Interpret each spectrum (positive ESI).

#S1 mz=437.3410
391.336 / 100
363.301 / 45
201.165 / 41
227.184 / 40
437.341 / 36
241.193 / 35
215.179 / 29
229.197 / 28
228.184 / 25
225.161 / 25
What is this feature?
Composition C30H45O2+; not identified further. tR 6.5 min.

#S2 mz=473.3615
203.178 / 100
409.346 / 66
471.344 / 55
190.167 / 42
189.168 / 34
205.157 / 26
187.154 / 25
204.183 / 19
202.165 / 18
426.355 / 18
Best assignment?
Composition C30H49O4+; not identified further. Much of the strong signal is not assigned to this ion. tR 6.7 min.

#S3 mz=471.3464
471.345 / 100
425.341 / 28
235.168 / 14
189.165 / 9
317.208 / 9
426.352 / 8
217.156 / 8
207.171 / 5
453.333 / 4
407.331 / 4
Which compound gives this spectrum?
Composition C30H47O4+; not identified further. tR 6.7 min.

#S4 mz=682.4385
333.215 / 100
420.246 / 74 [C17H34N5O7+]
264.193 / 69
438.268 / 40
403.240 / 37 [C14H35N4O9+]
270.148 / 36 [C17H20NO2+]
392.255 / 36 [C21H34N3O4+]
351.225 / 33
402.241 / 29 [C24H34O5+•]
505.337 / 27
Best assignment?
Tentative composition C34H60N5O9+. This scan alone may not settle the call. tR 6.9 min.
Chance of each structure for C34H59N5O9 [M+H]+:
0.24 Stephensiolide H, CCCCCCCC=CCCCC(=O)NC1C(=O)NC(CO)C(=O)NC(CO)C(=O)NC(C(C)C)C(=O)NC(C(C)CC)C(=O)OC1C
0.76 something else

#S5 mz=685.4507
683.510 / 100
264.195 / 85 [C16H26NO2+]
438.256 / 78 [C17H36N5O8+]
420.250 / 73
351.227 / 53 [C19H31N2O4+]
256.127 / 50
421.250 / 48
537.335 / 47
402.235 / 40 [C17H32N5O6+]
187.109 / 36
Annotation?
Tentative composition C33H61N6O9+. This scan alone may not settle the call. tR 6.7 min.
Chance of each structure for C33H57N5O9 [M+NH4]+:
0.10 Stephensiolide F, CCCCCCC=CCCCC(=O)NC1C(=O)NC(CO)C(=O)NC(CO)C(=O)NC(C(C)C)C(=O)NC(C(C)CC)C(=O)OC1C
0.90 something else

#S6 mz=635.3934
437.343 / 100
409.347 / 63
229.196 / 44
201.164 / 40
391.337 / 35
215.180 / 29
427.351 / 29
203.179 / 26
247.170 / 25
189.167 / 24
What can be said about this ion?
Composition C39H55O7+; not identified further. tR 6.5 min.

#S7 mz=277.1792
235.170 / 100 [C15H23O2+]
179.105 / 62
236.173 / 22
221.117 / 12 [C13H17O3+]
221.156 / 9
219.131 / 7
275.146 / 7
217.163 / 6
173.098 / 5
197.134 / 5
Which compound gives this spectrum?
Tentative composition C17H25O3+. This scan alone may not settle the call. tR 6.8 min.

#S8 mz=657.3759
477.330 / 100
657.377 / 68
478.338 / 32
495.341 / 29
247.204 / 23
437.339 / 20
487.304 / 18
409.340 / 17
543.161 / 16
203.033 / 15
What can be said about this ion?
Tentative composition C39H54NaO7+. tR 6.6 min.

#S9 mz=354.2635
200.128 / 100 [C10H18NO3+]
182.117 / 56 [C10H16NO2+]
335.190 / 39
312.252 / 23 [C18H34NO3+]
298.157 / 20
294.240 / 19
313.258 / 17
194.110 / 17
183.122 / 13
332.672 / 13
Best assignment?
Tentative composition C20H36NO4+. tR 6.6 min.
Chance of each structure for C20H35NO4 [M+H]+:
0.11 CCCCCCCCCC(=O)OC1CC2CC(OC(C)=O)C(C1)N2C
0.04 CC(=O)OC1C(OC2CCCC3CCCCC32)OC(C)CC1N(C)C
0.85 something else

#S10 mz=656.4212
335.233 / 100 [C19H31N2O3+]
422.265 / 99 [C22H36N3O5+]
266.214 / 60
404.253 / 58 [C22H34N3O4+]
365.137 / 56
440.273 / 41
256.127 / 35
653.402 / 30
568.228 / 28
238.216 / 27 [C15H28NO+]
What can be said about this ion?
Tentative composition C32H58N5O9+. tR 6.8 min.
Chance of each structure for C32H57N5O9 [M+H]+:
0.13 Stephensiolide G, CCCCCCCCCCCC(=O)NC1C(=O)NC(CO)C(=O)NC(CO)C(=O)NC(C(C)C)C(=O)NC(C(C)C)C(=O)OC1C
0.87 something else

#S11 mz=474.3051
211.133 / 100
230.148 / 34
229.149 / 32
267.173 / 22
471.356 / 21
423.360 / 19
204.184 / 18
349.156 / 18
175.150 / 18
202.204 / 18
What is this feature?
Composition C24H44NO8+; not identified further. This scan alone may not settle the call. Much of the strong signal is not assigned to this ion. tR 6.8 min.

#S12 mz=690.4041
690.402 / 100 [C33H57N5NaO9+ (precursor)]
577.320 / 18
578.321 / 4
672.395 / 4 [C33H55N5NaO8+]
673.396 / 3
646.373 / 3
628.368 / 2
478.260 / 2
340.113 / 1
354.192 / 1
What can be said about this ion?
Tentative composition C33H57N5NaO9+. This scan alone may not settle the call. tR 6.7 min.
Chance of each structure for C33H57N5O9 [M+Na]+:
0.13 Stephensiolide F, CCCCCCC=CCCCC(=O)NC1C(=O)NC(CO)C(=O)NC(CO)C(=O)NC(C(C)C)C(=O)NC(C(C)CC)C(=O)OC1C
0.87 something else

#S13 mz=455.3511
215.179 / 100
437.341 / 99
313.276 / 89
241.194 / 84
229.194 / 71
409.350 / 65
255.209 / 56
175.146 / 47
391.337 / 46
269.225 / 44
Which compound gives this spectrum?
Composition C30H47O3+; not identified further. tR 6.5 min.

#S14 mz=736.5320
510.365 / 100 [C26H48N5O5+]
227.174 / 73
397.281 / 70 [C20H37N4O4+]
284.197 / 68 [C14H26N3O3+]
595.453 / 58 [C31H59N6O5+]
623.447 / 55 [C32H59N6O6+]
465.342 / 48
340.259 / 47 [C18H34N3O3+]
482.369 / 42 [C25H48N5O4+]
295.238 / 31 [C17H31N2O2+]
What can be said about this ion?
Likely formula C38H69N7O7 ([M+H]+, ion C38H70N7O7+). Likely class: Carboxylic acids and derivatives. tR 6.6 min.

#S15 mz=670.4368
422.262 / 100
266.212 / 89 [C16H28NO2+]
335.232 / 78 [C19H31N2O3+]
284.220 / 58
353.244 / 46 [C19H33N2O4+]
256.129 / 40 [C11H18N3O4+]
325.252 / 34 [C23H33O+]
440.273 / 32
404.252 / 32 [C22H34N3O4+]
231.169 / 23
What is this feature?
Likely formula C33H59N5O9 ([M+H]+, ion C33H60N5O9+). tR 7.0 min.
Chance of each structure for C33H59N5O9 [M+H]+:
0.38 Stephensiolide I, CCCCCCCCCCCC(=O)NC1C(=O)NC(CO)C(=O)NC(CO)C(=O)NC(C(C)C)C(=O)NC(C(C)CC)C(=O)OC1C
0.62 something else

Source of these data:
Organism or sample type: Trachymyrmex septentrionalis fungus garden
Instrument: maXis
Method: C18 reversed phase, ESI, maXis Q-TOF
Material: fungus garden
Extract: dichloromethane/methanol
Data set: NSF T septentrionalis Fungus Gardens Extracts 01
